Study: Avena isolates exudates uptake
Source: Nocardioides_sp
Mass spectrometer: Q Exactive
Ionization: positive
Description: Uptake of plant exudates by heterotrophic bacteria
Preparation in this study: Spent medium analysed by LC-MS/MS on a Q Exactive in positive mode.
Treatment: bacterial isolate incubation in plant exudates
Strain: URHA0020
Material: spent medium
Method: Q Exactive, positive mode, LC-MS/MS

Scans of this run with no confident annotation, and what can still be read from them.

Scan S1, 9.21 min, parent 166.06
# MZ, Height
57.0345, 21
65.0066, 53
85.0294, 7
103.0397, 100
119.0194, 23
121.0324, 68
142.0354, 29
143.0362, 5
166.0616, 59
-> Fragments with one fitting formula: 103.0397 C4H7O3+, 85.0294 C4H5O2+, 57.0345 C3H5O+.

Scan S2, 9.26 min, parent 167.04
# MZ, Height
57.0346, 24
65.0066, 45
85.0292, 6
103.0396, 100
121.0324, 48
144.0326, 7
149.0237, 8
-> Fragments with one fitting formula: 57.0346 C3H5O+.

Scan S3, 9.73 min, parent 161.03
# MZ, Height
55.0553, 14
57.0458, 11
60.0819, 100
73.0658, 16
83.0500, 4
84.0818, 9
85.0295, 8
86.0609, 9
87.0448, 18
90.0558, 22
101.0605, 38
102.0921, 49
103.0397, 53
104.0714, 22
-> Fragments with one fitting formula: 90.0558 C3H8NO2+.
